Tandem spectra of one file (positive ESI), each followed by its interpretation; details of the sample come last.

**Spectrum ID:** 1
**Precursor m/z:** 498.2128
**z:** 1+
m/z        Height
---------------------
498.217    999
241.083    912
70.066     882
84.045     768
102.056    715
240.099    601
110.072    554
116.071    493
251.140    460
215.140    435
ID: Low-mass fragments fit 116.071 C5H10NO2+, 110.072 C5H8N3+, 102.056 C4H8NO2+, 84.045 C4H6NO+, 70.066 C4H8N+. Candidate ion formulas, none certain: C28H28N5O4+ (score 0.09, explains 96%). RT 326 s.

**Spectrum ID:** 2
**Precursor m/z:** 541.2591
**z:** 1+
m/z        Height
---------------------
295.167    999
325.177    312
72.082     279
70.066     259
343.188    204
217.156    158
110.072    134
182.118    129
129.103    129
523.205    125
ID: Neutral losses: C12H20O10 to 217.156. Low-mass fragments fit 129.103 C6H13N2O+, 110.072 C5H8N3+, 72.082 C4H10N+, 70.066 C4H8N+. RT 328 s.

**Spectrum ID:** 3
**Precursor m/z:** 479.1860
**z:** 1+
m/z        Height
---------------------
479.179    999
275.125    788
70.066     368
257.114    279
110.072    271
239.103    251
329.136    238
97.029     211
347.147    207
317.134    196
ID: Neutral losses: C6H10O5 to 317.134. Low-mass fragments fit 110.072 C5H8N3+, 97.029 C5H5O2+, 70.066 C4H8N+. RT 327 s.

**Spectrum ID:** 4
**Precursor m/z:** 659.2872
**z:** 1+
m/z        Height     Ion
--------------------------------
374.157    999        C15H24N3O8+
70.066     744        C4H8N+
227.103    665        C10H15N2O4+
268.131    355        C12H18N3O4+
199.109    296        C9H15N2O3+
181.098    268        C9H13N2O2+
185.093    264        C8H13N2O3+
259.094    252        C10H15N2O6+
461.191    240        C18H29N4O10+ (C9H14N2O3 lost)
314.137    156        C15H22O7+•
ID: Tentative composition C27H43N6O13+. RT 325 s.

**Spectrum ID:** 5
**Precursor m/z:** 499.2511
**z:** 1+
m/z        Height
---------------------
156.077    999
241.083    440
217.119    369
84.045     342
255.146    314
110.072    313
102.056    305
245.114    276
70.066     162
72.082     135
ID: Low-mass fragments fit 156.077 C6H10N3O2+, 110.072 C5H8N3+, 102.056 C4H8NO2+, 84.045 C4H6NO+, 70.066 C4H8N+. Candidate ion formulas, none certain: C21H35N6O8+ (score 0.16, explains 89%). RT 325 s.

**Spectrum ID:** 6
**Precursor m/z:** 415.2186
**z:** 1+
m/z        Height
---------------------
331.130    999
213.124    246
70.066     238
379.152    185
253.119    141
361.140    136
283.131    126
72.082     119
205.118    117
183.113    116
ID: Low-mass fragments fit 72.082 C4H10N+, 70.066 C4H8N+. RT 327 s.

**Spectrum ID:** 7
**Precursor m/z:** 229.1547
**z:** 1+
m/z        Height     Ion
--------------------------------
151.087    999        C8H11N2O+ (C3H10O2 lost)
193.098    670
211.108    266
139.087    184        C7H11N2O+ (C4H10O2 lost)
165.103    125        C9H13N2O+ (C2H8O2 lost)
149.071    99         C8H9N2O+ (C3H12O2 lost)
175.087    86
181.098    71         C9H13N2O2+ (C2H8O lost)
135.092    66         C8H11N2+ (C3H10O3 lost)
147.092    55         C9H11N2+ (C2H10O3 lost)
ID: C11H21N2O3+; most likely C11H20N2O3 as [M+H]+. No structure assigned. This scan alone may not settle the call. RT 326 s.

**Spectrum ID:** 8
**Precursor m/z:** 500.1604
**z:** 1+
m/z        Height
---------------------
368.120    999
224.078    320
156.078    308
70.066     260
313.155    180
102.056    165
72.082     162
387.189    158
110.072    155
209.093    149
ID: Neutral losses: C5H8O4 to 368.120. Low-mass fragments fit 156.078 C6H10N3O2+, 110.072 C5H8N3+, 102.056 C4H8NO2+, 72.082 C4H10N+, 70.066 C4H8N+. RT 325 s.

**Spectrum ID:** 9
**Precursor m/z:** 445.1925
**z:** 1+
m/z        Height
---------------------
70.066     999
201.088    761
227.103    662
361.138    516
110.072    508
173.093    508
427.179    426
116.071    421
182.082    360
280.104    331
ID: Candidate ion formulas, none certain: C18H29N4O9+ (score 0.60, explains 83%). If right, neutral C18H28N4O9, [M+H]+. If C18H29N4O9+: main product ions: 361.138 C13H21N4O8+, 280.104 C10H18NO8+, 227.103 C10H15N2O4+, 201.088 C8H13N2O4+, 182.082 C9H12NO3+, 173.093 C7H13N2O3+, 116.071 C5H10NO2+, 110.072 C5H8N3+, 70.066 C4H8N+. RT 328 s.

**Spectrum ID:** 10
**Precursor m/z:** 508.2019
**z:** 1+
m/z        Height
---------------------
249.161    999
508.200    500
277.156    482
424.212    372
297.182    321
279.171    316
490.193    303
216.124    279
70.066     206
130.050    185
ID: Neutral losses: H2O to 490.193. Low-mass fragments fit 130.050 C5H8NO3+, 70.066 C4H8N+. RT 327 s.

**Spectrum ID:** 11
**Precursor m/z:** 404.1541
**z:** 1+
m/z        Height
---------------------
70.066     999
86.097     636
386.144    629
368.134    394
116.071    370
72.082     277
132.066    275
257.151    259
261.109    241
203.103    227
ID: Neutral losses: 2 H2O to 368.134. Low-mass fragments fit 132.066 C5H10NO3+, 116.071 C5H10NO2+, 86.097 C5H12N+, 72.082 C4H10N+, 70.066 C4H8N+. RT 326 s.

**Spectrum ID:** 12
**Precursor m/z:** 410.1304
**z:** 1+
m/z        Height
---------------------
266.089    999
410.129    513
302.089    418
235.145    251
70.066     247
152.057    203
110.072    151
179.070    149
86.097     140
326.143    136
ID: Low-mass fragments fit 110.072 C5H8N3+, 86.097 C5H12N+, 70.066 C4H8N+. Candidate ion formulas, none certain: C16H20N5O8+ (score 0.42, explains 92%). RT 327 s.

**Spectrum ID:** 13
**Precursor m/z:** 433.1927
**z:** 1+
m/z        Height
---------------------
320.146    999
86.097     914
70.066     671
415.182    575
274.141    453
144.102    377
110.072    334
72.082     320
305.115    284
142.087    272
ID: Candidate ion formulas, none certain: C17H29N4O9+ (score 0.68, explains 90%). If right, neutral C17H28N4O9, [M+H]+. If C17H29N4O9+: fragment formulas: 320.146 C12H22N3O7+, 305.115 C15H17N2O5+, 274.141 C11H20N3O5+, 144.102 C7H14NO2+, 142.087 C7H12NO2+, 110.072 C5H8N3+, 86.097 C5H12N+, 72.082 C4H10N+, 70.066 C4H8N+. RT 327 s.

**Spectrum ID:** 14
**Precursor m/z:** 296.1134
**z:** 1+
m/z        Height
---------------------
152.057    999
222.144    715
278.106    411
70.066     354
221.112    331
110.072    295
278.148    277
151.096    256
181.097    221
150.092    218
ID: Tentative composition C14H18NO6+. This scan alone may not settle the call. RT 327 s.

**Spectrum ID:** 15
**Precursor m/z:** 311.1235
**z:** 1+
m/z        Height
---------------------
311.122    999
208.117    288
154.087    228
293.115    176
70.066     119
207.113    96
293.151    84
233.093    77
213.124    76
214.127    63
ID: Neutral losses: H2O to 293.115. Low-mass fragments fit 154.087 C8H12NO2+, 70.066 C4H8N+. RT 326 s.

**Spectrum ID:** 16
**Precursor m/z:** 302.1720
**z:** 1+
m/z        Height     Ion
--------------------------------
116.071    999        C5H10NO2+ (C11H15NaO lost)
70.066     508        C4H8N+
72.082     506        C4H10N+
140.035    416        C6H6NO3+ (C10H19Na lost)
203.103    385
267.135    360
285.146    329
159.113    235
178.050    196
225.124    177
ID: Tentative composition C16H25NNaO3+. RT 327 s.
Chance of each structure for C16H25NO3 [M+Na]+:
- Moxisylyte, CC(=O)Oc1cc(C(C)C)c(OCCN(C)C)cc1C, p=24%
- something else, p=76%

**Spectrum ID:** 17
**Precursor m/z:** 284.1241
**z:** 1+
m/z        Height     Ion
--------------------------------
181.098    999        C9H13N2O2+ (C3H5NO3 lost)
209.093    856        C10H13N2O3+ (C2H5NO2 lost)
70.066     677        C4H8N+
173.093    136        C7H13N2O3+ (C5H5NO2 lost)
84.045     111        C4H6NO+
76.040     109        C2H6NO2+
ID: C12H18N3O5+; most likely C12H17N3O5 as [M+H]+. No structure assigned. RT 325 s.
Chance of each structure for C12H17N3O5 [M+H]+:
- O=C(O)CNC(=O)C1CCCN1C(=O)C1CCC(=O)N1 (in silico), p=16%
- O=C1CCC(C(=O)NCC(=O)N2CCCC2C(=O)O)N1, p=6%
- something else, p=78%

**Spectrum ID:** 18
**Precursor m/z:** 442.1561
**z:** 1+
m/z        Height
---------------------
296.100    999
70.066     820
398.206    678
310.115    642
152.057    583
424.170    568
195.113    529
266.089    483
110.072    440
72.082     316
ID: Neutral losses: C5H8O4 to 310.115, C6H10O4 to 296.100. Low-mass fragments fit 110.072 C5H8N3+, 72.082 C4H10N+, 70.066 C4H8N+. RT 325 s.

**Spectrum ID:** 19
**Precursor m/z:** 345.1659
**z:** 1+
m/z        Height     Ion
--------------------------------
213.124    999        C10H17N2O3+ (C5H8O4 lost)
246.117    450
345.167    390        C15H25N2O7+ (precursor)
195.113    280        C10H15N2O2+ (C5H10O5 lost)
70.066     276        C4H8N+
245.113    225
327.157    221        C15H23N2O6+ (H2O lost)
309.146    160        C15H21N2O5+ (2 H2O lost)
295.130    137        C14H19N2O5+ (CH6O2 lost)
72.082     120        C4H10N+
ID: Tentative composition C15H25N2O7+. Another ion of the same compound would help confirm this. RT 325 s.

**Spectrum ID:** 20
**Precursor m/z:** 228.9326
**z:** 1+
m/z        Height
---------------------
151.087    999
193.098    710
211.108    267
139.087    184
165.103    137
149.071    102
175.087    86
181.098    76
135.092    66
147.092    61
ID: No annotation. RT 328 s.

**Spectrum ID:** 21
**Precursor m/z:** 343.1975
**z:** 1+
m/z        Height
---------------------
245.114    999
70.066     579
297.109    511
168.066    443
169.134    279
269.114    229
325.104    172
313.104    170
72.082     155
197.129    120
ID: Low-mass fragments fit 169.134 C9H17N2O+, 168.066 C8H10NO3+, 72.082 C4H10N+, 70.066 C4H8N+. RT 325 s.

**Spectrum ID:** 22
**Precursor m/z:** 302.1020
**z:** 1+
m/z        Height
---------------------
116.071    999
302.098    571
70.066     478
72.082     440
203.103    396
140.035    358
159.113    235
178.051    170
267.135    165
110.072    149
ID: Low-mass fragments fit 159.113 C7H15N2O2+, 140.035 C6H6NO3+, 116.071 C5H10NO2+, 110.072 C5H8N3+, 72.082 C4H10N+, 70.066 C4H8N+. RT 327 s.

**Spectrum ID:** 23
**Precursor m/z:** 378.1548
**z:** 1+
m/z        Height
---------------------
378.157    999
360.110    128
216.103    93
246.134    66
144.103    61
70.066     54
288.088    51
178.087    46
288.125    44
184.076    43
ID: Neutral losses: C6H10O5 to 216.103. Low-mass fragments fit 144.103 C7H14NO2+, 70.066 C4H8N+. RT 325 s.

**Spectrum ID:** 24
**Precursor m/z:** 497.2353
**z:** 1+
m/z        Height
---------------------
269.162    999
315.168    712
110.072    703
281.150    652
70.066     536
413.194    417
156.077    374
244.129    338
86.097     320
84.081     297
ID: Low-mass fragments fit 156.077 C6H10N3O2+, 110.072 C5H8N3+, 86.097 C5H12N+, 84.081 C5H10N+, 70.066 C4H8N+. RT 327 s.

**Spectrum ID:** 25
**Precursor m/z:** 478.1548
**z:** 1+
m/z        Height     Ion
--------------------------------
130.050    999        C5H8NO3+
238.072    966        C11H12NO5+
70.066     696        C4H8N+
84.045     440        C4H6NO+
110.072    426
97.029     412        C5H5O2+
460.192    407
226.072    393        C10H12NO5+
72.082     389        C4H10N+
148.061    357        C5H10NO4+
ID: Tentative composition C19H28NO13+. RT 327 s.

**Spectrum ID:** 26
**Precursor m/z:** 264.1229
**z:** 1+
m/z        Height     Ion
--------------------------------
264.123    999        C14H18NO4+ (precursor)
81.034     312        C5H5O+ (C9H13NO3 lost)
218.140    263
97.029     148        C5H5O2+ (C9H13NO2 lost)
156.077    136
86.097     116        C5H12N+ (C9H6O4 lost)
70.066     108        C4H8N+ (C10H10O4 lost)
73.029     108        C3H5O2+ (C11H13NO2 lost)
110.072    88
132.102    76         C6H14NO2+ (C8H4O2 lost)
ID: C14H18NO4+; most likely C14H17NO4 as [M+H]+. No structure assigned. RT 325 s.

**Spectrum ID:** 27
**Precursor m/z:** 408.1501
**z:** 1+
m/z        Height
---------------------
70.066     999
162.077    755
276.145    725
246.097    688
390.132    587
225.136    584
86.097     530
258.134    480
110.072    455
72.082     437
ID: Low-mass fragments fit 162.077 C6H12NO4+, 110.072 C5H8N3+, 86.097 C5H12N+, 70.066 C4H8N+. RT 326 s.

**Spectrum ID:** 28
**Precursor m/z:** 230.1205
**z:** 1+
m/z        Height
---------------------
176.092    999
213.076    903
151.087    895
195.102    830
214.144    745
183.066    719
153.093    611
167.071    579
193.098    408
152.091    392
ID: Unassigned. RT 326 s.

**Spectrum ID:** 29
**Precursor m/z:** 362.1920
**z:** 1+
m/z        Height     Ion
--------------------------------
298.130    999        C14H20NO6+ (CH8N2O lost)
146.082    565        C6H12NO3+
200.112    429
199.108    362        C9H15N2O3+ (C6H13NO4 lost)
144.102    345        C7H14NO2+
86.097     285        C5H12N+
70.066     282        C4H8N+
263.106    278
158.118    265        C8H16NO2+
245.150    231        C11H21N2O4+ (C4H7NO3 lost)
ID: Tentative composition C15H28N3O7+. RT 325 s.

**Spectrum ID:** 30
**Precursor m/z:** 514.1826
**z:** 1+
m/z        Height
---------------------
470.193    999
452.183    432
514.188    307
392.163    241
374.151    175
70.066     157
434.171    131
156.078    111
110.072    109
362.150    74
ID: Low-mass fragments fit 156.078 C6H10N3O2+, 110.072 C5H8N3+, 70.066 C4H8N+. RT 327 s.

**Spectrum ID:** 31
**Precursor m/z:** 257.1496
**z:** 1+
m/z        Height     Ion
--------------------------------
257.150    999
156.077    341
70.066     249        C4H8N+ (C8H13NO4 lost)
239.139    204        C12H19N2O3+ (H2O lost)
130.087    135        C6H12NO2+ (C6H9NO2 lost)
110.072    131
132.066    114        C5H10NO3+ (C7H11NO lost)
72.082     113        C4H10N+ (C8H11NO4 lost)
239.106    108
86.061     104        C4H8NO+ (C8H13NO3 lost)
ID: Tentative composition C12H21N2O4+. RT 328 s.

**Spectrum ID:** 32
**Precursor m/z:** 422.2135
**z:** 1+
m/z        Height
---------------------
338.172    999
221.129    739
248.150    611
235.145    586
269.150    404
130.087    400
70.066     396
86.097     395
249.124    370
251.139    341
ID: Low-mass fragments fit 130.087 C6H12NO2+, 86.097 C5H12N+, 70.066 C4H8N+. RT 326 s.

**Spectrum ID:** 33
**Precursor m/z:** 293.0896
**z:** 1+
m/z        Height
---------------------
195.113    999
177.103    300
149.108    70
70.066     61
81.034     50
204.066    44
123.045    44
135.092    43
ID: Neutral losses: H3PO4 to 195.113. Candidate ion formulas, none certain: C10H18N2O6P+ (score 0.66, explains 71%); C11H18ClN2O5+ (score 0.17, explains 82%). If right, neutral C10H17N2O6P, [M+H]+. If C10H18N2O6P+: fragments: 195.113 C10H15N2O2+, 149.108 C9H13N2+, 135.092 C8H11N2+, 123.045 C7H7O2+, 81.034 C5H5O+, 70.066 C4H8N+. RT 325 s.

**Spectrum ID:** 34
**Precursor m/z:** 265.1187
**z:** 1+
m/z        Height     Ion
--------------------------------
265.119    999        C13H17N2O4+ (precursor)
248.129    304
70.066     193        C4H8N+ (C9H9NO4 lost)
97.029     180        C5H5O2+ (C8H12N2O2 lost)
221.093    120        C11H13N2O3+ (C2H4O lost)
73.029     108        C3H5O2+ (C10H12N2O2 lost)
115.040    103        C5H7O3+ (C8H10N2O lost)
85.029     86         C4H5O2+ (C9H12N2O2 lost)
247.109    84         C13H15N2O3+ (H2O lost)
110.072    77
ID: Ion formula C13H17N2O4+; adduct and structure open. RT 328 s.

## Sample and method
Source given for the study: cereal vinegar sediment (food)
MS platform: Q Exactive HF-X
Extract: 80% methanol
Method: positive mode, HSS T3, Q Exactive HF-X
Material: cereal vinegar sediment
Project: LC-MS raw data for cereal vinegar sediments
